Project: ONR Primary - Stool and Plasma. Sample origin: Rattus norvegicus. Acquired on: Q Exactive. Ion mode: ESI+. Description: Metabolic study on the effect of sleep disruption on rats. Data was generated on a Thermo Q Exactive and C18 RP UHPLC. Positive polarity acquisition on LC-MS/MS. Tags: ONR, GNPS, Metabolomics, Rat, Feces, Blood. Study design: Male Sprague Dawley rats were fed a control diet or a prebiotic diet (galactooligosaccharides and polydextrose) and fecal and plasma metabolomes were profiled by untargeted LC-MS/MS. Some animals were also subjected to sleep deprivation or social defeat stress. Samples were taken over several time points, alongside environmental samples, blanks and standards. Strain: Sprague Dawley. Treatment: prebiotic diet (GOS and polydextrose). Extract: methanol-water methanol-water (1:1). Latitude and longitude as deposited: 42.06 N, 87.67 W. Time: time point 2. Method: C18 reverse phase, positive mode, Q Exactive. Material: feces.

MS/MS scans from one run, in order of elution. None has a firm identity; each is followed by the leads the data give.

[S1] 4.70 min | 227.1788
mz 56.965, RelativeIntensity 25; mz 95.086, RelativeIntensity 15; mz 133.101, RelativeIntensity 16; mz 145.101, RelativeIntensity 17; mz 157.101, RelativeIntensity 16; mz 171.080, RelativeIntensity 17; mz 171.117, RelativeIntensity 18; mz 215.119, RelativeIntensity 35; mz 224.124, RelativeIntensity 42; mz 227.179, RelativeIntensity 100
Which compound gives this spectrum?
Tentative composition C17H23+.
Peaks: 227.179 precursor | 171.117 C13H15+ | 157.101 C12H13+ | 145.101 C11H13+ | 133.101 C10H13+ | 95.086 C7H11+

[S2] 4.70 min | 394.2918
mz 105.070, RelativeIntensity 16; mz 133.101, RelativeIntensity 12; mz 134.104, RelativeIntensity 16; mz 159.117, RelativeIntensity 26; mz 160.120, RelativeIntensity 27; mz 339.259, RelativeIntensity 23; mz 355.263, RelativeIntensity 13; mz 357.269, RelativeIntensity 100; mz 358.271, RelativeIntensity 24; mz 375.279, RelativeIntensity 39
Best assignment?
Fragments with one fitting formula: 159.117 C12H15+, 133.101 C10H13+, 105.070 C8H9+. No formula scored well. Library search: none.

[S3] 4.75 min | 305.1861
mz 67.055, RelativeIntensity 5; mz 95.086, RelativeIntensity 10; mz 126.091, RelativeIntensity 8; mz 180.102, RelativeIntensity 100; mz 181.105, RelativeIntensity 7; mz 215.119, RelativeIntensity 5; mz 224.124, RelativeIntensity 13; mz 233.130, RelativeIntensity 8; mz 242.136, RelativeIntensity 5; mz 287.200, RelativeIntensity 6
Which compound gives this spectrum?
C17H25N2O3+; most likely C17H24N2O3 as [M+H]+. No structure assigned. This scan alone may not settle the call.
Peaks: 215.119 C13H15N2O+ | 180.102 C10H14NO2+ | 126.091 C7H12NO+ | 95.086 C7H11+ | 67.055 C5H7+

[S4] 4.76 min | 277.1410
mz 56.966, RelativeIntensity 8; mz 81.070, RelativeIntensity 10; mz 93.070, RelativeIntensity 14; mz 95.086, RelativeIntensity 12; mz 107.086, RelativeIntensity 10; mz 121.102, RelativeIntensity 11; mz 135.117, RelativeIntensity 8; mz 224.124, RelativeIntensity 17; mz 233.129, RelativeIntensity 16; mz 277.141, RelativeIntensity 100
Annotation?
C14H22NaO4+; most likely C14H22O4 as [M+Na]+. No structure assigned. This scan alone may not settle the call.
Peaks: 277.141 precursor | 135.117 C10H15+ | 121.102 C9H13+ | 107.086 C8H11+ | 95.086 C7H11+ | 93.070 C7H9+ | 81.070 C6H9+

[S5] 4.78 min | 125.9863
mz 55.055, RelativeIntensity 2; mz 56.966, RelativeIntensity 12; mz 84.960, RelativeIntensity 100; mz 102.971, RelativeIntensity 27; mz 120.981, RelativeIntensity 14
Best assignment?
Likely calcium adduct ion: CaC3H4NO2+.

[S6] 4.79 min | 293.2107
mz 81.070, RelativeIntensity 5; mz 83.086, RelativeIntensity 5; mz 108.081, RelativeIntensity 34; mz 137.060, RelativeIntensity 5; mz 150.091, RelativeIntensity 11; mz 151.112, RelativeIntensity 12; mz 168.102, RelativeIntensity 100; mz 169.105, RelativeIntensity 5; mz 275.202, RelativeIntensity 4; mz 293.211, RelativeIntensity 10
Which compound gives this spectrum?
Ion formula C18H29O3+; adduct and structure open. Some main peaks are unassigned, so the spectrum may be mixed.

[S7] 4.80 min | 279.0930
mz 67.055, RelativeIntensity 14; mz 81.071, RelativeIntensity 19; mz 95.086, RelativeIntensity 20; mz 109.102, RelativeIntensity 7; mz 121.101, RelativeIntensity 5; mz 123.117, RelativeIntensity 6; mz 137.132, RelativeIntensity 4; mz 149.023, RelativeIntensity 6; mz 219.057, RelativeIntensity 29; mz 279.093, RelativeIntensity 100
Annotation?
Ion formula C18H16OP+; adduct and structure open.

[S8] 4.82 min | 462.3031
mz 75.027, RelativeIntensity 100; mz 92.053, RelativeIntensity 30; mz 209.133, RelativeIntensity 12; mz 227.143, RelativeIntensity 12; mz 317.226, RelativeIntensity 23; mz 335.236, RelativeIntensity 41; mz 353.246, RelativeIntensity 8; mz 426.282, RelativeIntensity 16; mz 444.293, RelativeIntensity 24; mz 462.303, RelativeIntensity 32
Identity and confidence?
[M+H-H2O]+ of C27H45NO4S; best candidate, uncertain: CSCCNC(=O)CCC(C)C1CCC2C3C(=O)CC4CC(O)CCC4(C)C3CC(O)C12C.
Ranked candidates for C27H45NO4S [M+H-H2O]+: CSCCNC(=O)CCC(C)C1CCC2C3C(=O)CC4CC(O)CCC4(C)C3CC(O)C12C 0.56 | other 0.44
Peaks: 462.303 precursor | 444.293 C27H42NO2S+ | 426.282 C27H40NOS+ | 335.236 C24H31O+ | 317.226 C24H29+ | 227.143 C16H19O+ | 209.133 C16H17+ | 92.053 C3H10NS+ | 75.027 C3H7S+

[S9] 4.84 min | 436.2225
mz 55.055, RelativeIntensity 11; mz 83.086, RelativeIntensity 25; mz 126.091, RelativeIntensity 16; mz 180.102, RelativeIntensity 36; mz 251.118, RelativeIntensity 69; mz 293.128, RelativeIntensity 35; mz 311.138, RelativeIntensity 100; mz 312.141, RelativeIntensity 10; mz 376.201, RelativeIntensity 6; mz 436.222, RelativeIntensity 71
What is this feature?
Ranked ion formulas (unconfirmed): C25H30N3O4+ 0.60. If right, neutral C25H29N3O4, [M+H]+. Assuming C25H30N3O4+: fragment formulas: 376.201 C23H26N3O2+, 311.138 C18H19N2O3+, 293.128 C18H17N2O2+, 251.118 C16H15N2O+, 180.102 C10H14NO2+, 126.091 C7H12NO+, 83.086 C6H11+, 55.055 C4H7+. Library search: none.

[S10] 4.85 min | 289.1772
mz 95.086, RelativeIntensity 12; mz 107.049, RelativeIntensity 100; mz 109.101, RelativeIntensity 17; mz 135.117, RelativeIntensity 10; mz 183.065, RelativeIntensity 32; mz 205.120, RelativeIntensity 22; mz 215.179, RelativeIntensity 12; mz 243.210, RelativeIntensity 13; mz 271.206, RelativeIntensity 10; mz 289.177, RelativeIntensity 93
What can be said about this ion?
Fragments with one fitting formula: 135.117 C10H15+, 109.101 C8H13+, 107.049 C7H7O+, 95.086 C7H11+. No formula scored well. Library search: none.

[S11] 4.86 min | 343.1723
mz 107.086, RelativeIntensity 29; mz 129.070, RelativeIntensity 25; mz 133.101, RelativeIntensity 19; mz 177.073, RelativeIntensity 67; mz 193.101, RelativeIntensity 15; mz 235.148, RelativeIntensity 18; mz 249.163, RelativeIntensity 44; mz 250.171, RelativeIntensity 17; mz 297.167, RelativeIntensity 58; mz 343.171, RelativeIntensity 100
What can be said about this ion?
Tentative composition C21H27O2S+.
Peaks: 343.171 precursor | 297.167 C20H25S+ | 250.171 C19H22+• | 249.163 C19H21+ | 235.148 C18H19+ | 193.101 C15H13+ | 177.073 C11H13S+ | 133.101 C10H13+ | 129.070 C10H9+ | 107.086 C8H11+

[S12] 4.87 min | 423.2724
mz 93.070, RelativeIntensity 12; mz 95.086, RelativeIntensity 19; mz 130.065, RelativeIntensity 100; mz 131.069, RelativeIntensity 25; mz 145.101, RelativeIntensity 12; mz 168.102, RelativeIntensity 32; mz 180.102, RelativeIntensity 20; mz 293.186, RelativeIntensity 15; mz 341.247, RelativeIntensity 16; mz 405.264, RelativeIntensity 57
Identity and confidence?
Tentative composition C24H39O6+. This scan alone may not settle the call. Some main peaks are unassigned, so the spectrum may be mixed.

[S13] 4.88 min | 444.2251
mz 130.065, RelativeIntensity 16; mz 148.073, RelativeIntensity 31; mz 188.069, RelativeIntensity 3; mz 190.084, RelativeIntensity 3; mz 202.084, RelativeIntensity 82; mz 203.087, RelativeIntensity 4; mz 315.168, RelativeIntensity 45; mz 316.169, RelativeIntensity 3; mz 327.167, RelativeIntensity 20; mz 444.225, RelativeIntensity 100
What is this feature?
Tentative composition C25H31N3NaO3+. Class: Indoles and derivatives.
Peaks: 444.225 precursor | 327.167 C17H24N2NaO3+ | 315.168 C16H24N2NaO3+ | 202.084 C10H13NNaO2+ | 188.069 C9H11NNaO2+ | 148.073 C7H11NNaO+ | 130.065 C9H8N+

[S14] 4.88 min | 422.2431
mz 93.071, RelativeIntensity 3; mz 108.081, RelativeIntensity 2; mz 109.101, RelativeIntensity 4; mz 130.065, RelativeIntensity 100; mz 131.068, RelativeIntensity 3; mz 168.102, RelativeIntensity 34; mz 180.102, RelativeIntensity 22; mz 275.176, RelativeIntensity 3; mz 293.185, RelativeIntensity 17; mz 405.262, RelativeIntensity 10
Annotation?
C25H32N3O3+; most likely C25H31N3O3 as [M+H]+. No structure assigned.
Peaks: 293.185 C16H25N2O3+ | 180.102 C10H14NO2+ | 168.102 C9H14NO2+ | 130.065 C9H8N+

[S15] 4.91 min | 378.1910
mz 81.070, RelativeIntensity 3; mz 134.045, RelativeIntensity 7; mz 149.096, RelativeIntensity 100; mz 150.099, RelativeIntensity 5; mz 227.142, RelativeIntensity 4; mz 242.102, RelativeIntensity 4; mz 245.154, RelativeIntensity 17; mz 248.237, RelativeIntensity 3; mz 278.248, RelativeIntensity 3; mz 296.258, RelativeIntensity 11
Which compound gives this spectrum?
Tentative composition C20H28NO6+. This ion alone may not settle the call.
Peaks: 245.154 C16H21O2+ | 242.102 C11H16NO5+ | 149.096 C10H13O+

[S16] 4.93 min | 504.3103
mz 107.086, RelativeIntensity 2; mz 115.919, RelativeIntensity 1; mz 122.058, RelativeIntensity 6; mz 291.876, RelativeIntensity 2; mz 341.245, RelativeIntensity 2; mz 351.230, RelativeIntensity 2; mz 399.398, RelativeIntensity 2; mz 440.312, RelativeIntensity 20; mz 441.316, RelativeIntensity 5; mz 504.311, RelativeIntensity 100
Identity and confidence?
Tentative composition C27H47NNaO4S+. This ion alone may not settle the call.

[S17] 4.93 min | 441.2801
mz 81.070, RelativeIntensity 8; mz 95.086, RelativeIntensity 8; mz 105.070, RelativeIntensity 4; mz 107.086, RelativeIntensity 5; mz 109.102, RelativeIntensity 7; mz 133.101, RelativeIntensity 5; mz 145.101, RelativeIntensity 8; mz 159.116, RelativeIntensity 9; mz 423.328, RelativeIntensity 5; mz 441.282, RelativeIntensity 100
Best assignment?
Fragments with one fitting formula: 159.116 C12H15+, 145.101 C11H13+, 133.101 C10H13+, 109.102 C8H13+, 107.086 C8H11+, 105.070 C8H9+, 95.086 C7H11+, 81.070 C6H9+. Ranked ion formulas (unconfirmed): C31H37O2+ 0.24. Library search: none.

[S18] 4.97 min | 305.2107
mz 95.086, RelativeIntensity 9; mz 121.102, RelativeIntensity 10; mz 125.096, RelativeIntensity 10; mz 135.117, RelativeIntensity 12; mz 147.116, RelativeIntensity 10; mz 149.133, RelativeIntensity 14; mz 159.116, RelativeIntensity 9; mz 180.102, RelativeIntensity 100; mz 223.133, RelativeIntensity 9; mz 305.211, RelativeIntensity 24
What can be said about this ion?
Ion formula C19H29O3+; adduct and structure open. Some main peaks are unassigned, so the spectrum may be mixed.

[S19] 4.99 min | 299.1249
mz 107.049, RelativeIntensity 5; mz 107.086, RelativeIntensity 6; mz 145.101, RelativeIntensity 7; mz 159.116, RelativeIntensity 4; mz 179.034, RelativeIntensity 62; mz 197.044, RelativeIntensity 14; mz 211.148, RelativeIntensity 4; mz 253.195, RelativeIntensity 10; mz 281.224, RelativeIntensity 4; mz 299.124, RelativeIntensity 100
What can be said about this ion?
Fragments with one fitting formula: 145.101 C11H13+, 107.086 C8H11+, 107.049 C7H7O+. No formula scored well. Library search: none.

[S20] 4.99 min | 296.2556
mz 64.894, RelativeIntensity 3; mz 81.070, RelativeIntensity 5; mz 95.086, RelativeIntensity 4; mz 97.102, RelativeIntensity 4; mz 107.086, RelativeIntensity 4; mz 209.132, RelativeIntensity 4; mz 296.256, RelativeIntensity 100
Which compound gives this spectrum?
C16H35NNaO2+; most likely C16H35NO2 as [M+Na]+. No structure assigned. This ion alone may not settle the call.
Peaks: 296.256 precursor | 107.086 C8H11+ | 97.102 C7H13+ | 95.086 C7H11+ | 81.070 C6H9+

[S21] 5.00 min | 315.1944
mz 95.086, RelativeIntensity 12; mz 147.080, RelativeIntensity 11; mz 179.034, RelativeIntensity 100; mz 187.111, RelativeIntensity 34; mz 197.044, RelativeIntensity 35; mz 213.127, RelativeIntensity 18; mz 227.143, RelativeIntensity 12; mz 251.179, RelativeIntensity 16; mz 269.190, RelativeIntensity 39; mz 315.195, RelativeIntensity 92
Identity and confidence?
Ion formula C20H27O3+; adduct and structure open.
Peaks: 315.195 precursor | 269.190 C19H25O+ | 251.179 C19H23+ | 227.143 C16H19O+ | 213.127 C15H17O+ | 187.111 C13H15O+ | 147.080 C10H11O+ | 95.086 C7H11+

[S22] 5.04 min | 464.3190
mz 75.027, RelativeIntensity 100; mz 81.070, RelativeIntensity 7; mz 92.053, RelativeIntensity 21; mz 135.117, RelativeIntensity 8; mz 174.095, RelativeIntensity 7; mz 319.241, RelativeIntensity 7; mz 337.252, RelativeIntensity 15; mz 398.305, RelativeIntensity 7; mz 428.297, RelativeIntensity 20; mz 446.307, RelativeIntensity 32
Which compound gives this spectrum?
[M+H-H2O]+ of C27H47NO4S; best candidate, uncertain: CSCCNC(=O)CCC(C)C1CCC2C3C(O)CC4CC(O)CCC4(C)C3CC(O)C12C. Class: Steroids and steroid derivatives.
Ranked candidates for C27H47NO4S [M+H-H2O]+: CSCCNC(=O)CCC(C)C1CCC2C3C(O)CC4CC(O)CCC4(C)C3CC(O)C12C 0.56 | CSCCNC(=O)CCC(C)C1CCC2C3C(O)C(O)C4CC(O)CCC4(C)C3CCC12C 0.09 | other 0.35
Peaks: 446.307 C27H44NO2S+ | 428.297 C27H42NOS+ | 398.305 C26H40NO2+ | 337.252 C24H33O+ | 319.241 C24H31+ | 174.095 C8H16NOS+ | 135.117 C10H15+ | 92.053 C3H10NS+ | 81.070 C6H9+ | 75.027 C3H7S+

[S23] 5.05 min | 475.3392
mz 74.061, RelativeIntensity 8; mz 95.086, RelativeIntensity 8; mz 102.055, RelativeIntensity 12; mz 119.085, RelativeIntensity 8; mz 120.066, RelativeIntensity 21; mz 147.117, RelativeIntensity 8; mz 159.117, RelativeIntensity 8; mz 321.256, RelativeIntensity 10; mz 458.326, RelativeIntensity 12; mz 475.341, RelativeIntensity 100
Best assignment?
Fragments with one fitting formula: 159.117 C12H15+, 147.117 C11H15+, 120.066 C4H10NO3+, 119.085 C9H11+, 102.055 C4H8NO2+, 95.086 C7H11+. No formula scored well. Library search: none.

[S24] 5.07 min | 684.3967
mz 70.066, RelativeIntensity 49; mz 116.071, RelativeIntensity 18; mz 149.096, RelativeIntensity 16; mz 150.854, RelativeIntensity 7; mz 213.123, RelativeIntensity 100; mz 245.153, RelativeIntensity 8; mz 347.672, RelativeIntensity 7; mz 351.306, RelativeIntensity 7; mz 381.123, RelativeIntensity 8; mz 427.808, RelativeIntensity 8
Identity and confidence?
Fragments with one fitting formula: 116.071 C5H10NO2+, 70.066 C4H8N+. Possible markers: 70.066 (proline immonium). No formula scored well. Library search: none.

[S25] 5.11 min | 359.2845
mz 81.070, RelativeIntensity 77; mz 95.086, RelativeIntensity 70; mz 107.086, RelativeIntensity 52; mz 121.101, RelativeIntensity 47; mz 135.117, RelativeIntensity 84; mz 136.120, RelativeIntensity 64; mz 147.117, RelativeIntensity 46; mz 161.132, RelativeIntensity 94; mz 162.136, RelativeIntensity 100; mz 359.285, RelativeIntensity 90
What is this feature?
Fragments with one fitting formula: 147.117 C11H15+, 135.117 C10H15+, 121.101 C9H13+, 107.086 C8H11+, 95.086 C7H11+, 81.070 C6H9+. No formula scored well. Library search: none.

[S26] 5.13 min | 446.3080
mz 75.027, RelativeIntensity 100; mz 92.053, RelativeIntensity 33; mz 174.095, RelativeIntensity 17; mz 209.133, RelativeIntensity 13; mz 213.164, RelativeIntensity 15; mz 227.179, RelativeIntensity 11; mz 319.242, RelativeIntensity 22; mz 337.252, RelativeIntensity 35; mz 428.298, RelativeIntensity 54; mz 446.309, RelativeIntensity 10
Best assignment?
[M+H-2H2O]+ of C27H47NO4S; best candidate, uncertain: CSCCNC(=O)CCC(C)C1CCC2C3C(O)CC4CC(O)CCC4(C)C3CC(O)C12C.
Ranked candidates for C27H47NO4S [M+H-2H2O]+: CSCCNC(=O)CCC(C)C1CCC2C3C(O)CC4CC(O)CCC4(C)C3CC(O)C12C 0.67 | other 0.33
Peaks: 446.309 precursor | 428.298 C27H42NOS+ | 337.252 C24H33O+ | 319.242 C24H31+ | 227.179 C17H23+ | 213.164 C16H21+ | 209.133 C16H17+ | 174.095 C8H16NOS+ | 92.053 C3H10NS+ | 75.027 C3H7S+

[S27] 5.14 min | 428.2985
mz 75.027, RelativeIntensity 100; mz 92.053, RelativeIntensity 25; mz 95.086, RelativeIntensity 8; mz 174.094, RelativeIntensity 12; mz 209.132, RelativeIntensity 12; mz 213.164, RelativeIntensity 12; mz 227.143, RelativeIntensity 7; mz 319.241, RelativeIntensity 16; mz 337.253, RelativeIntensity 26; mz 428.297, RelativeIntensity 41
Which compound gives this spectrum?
Tentative composition C27H42NOS+.
Ranked candidates for C27H45NO3S [M+H-2H2O]+: CSCCNC(=O)CCC(C)C1CCC2C3C=CC4CC(O)CCC4(C)C3CC(O)C12C (in silico) 0.19 | other 0.81
Peaks: 428.297 precursor | 337.253 C24H33O+ | 319.241 C24H31+ | 227.143 C16H19O+ | 213.164 C16H21+ | 209.132 C16H17+ | 174.094 C8H16NOS+ | 95.086 C7H11+ | 92.053 C3H10NS+ | 75.027 C3H7S+

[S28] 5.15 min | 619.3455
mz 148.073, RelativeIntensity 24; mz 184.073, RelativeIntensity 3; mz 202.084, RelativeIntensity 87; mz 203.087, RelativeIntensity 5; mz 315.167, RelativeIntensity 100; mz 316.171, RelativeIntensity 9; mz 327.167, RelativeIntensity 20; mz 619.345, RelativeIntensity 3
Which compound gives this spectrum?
Likely Stercobilinogen, CCC1C(=O)NC(Cc2[nH]c(Cc3[nH]c(CC4NC(=O)C(C)C4CC)c(C)c3CCC(=O)O)c(CCC(=O)O)c2C)C1C (C33H48N4O6, [M+Na]+).
Ranked candidates for C33H48N4O6 [M+Na]+: Stercobilinogen, CCC1C(=O)NC(Cc2[nH]c(Cc3[nH]c(CC4NC(=O)C(C)C4CC)c(C)c3CCC(=O)O)c(CCC(=O)O)c2C)C1C 0.77 | other 0.23
Peaks: 619.345 precursor | 202.084 C10H13NNaO2+ | 148.073 C7H11NNaO+

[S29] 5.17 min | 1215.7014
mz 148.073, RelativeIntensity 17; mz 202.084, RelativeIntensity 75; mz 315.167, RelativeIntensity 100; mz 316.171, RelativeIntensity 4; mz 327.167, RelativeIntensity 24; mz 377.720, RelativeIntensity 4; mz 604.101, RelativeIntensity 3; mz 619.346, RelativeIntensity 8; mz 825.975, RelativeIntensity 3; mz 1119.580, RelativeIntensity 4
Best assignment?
Tentative composition C66H96N8NaO12+. Class: Tetrapyrroles and derivatives.
Ranked candidates for C33H48N4O6 [2M+Na]+: Stercobilinogen, CCC1C(=O)NC(Cc2[nH]c(Cc3[nH]c(CC4NC(=O)C(C)C4CC)c(C)c3CCC(=O)O)c(CCC(=O)O)c2C)C1C 0.30 | other 0.70
Peaks: 148.073 C7H11NNaO+

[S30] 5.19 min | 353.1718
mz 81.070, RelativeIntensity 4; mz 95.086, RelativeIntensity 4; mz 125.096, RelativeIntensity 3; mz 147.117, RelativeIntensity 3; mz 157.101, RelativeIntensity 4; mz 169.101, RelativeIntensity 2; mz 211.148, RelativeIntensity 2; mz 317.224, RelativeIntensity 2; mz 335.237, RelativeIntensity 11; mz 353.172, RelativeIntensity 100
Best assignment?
Tentative composition C20H26NaO4+. This scan alone may not settle the call.
Peaks: 353.172 precursor | 211.148 C16H19+ | 169.101 C13H13+ | 157.101 C12H13+ | 147.117 C11H15+ | 125.096 C8H13O+ | 95.086 C7H11+ | 81.070 C6H9+
